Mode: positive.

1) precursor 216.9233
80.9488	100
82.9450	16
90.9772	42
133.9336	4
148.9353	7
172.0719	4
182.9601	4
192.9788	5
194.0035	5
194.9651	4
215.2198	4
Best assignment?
Likely salt cluster ion: C2O2ClF3Na3+. Estimated probability 0.97. Observed at 14.4 min.

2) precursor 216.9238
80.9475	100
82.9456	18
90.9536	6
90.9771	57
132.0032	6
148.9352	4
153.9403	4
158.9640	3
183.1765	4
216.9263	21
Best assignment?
Likely salt cluster ion: C2O2ClF3Na3+. Estimated probability 0.97. Observed at 14.4 min.

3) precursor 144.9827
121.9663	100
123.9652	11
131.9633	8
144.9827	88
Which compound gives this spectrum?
Likely inorganic or metal-containing ion. A better scan would help confirm this. Estimated probability 0.75. Observed at 14.5 min.

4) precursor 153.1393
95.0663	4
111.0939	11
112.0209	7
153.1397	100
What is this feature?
Ion formula probably C9H17N2+. A better scan would help confirm this. Observed at 14.5 min.

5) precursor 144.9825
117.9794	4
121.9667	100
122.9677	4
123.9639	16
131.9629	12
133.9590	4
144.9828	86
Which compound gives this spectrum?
Likely inorganic or metal-containing ion. Estimated probability 0.80. Observed at 14.5 min.

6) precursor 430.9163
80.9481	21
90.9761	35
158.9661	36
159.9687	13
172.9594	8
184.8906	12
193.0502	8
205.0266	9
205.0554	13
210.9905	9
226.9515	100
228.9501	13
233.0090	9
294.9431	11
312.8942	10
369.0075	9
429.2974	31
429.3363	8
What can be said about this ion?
Likely inorganic or metal-containing ion. A better scan would help confirm this. Estimated probability 0.65. Observed at 14.6 min.

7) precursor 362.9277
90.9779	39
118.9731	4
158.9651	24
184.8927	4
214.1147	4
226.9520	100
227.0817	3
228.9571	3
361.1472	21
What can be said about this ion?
Likely inorganic or metal-containing ion. Estimated probability 0.80. Observed at 14.6 min.

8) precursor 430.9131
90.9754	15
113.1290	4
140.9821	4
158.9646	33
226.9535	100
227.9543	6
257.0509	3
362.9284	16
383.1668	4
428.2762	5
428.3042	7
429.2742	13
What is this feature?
Likely inorganic or metal-containing ion. Estimated probability 0.80. Observed at 14.6 min.

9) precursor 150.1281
82.9519	2
91.0545	13 C7H7+
92.0402	2
109.0823	2
133.0786	4
134.0924	5
135.1035	4
150.1276	100 precursor
Which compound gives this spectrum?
Ion formula C10H16N+; adduct and structure open. A better scan would help confirm this. Estimated probability 0.91. Observed at 14.6 min.
Candidates for C10H16N [M]+, with the chance of each: N,N,N,3-tetramethylanilinium, Cc1cccc([N+](C)(C)C)c1 (0.15); trimethyl-(2-methylphenyl)azanium, Cc1ccccc1[N+](C)(C)C (0.05); trimethyl-(4-methylphenyl)azanium, Cc1ccc([N+](C)(C)C)cc1 (0.05); other (0.75)

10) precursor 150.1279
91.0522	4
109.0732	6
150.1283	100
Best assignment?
Ion formula probably C10H16N+. A better scan would help confirm this. Observed at 14.7 min.

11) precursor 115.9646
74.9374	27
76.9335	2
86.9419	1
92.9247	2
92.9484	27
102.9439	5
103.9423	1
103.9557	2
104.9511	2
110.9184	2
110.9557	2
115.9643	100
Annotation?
Likely inorganic or metal-containing ion. Estimated probability 0.80. Observed at 14.7 min.

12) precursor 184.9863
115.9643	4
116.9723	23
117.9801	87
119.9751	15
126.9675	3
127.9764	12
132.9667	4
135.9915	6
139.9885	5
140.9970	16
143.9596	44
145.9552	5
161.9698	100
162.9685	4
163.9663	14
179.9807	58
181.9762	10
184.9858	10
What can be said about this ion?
Likely inorganic or metal-containing ion. Estimated probability 0.80. Observed at 14.7 min.

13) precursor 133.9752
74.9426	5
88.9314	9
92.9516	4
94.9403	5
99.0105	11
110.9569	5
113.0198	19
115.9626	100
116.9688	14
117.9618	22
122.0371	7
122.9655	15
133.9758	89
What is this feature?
Likely inorganic or metal-containing ion. Estimated probability 0.80. Observed at 14.7 min.

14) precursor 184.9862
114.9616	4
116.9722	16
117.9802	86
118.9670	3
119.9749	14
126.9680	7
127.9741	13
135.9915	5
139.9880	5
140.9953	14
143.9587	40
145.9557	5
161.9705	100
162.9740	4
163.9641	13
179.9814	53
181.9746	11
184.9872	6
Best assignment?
Likely inorganic or metal-containing ion. Estimated probability 0.80. Observed at 14.7 min.

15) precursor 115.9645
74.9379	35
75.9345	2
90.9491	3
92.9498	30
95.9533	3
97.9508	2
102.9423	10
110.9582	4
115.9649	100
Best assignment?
Likely inorganic or metal-containing ion. Estimated probability 0.80. Observed at 14.7 min.

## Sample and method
Source: Mus musculus
Acquired on: Bruker impact HD (Q-TOF)
Preparation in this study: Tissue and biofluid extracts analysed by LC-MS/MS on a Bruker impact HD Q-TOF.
Run details: material: serum; treatment: saline (vehicle control); time: embryonic day 17.5
Dataset: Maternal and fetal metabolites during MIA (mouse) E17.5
Tags: Microbiome, pregnancy, fetomaternal
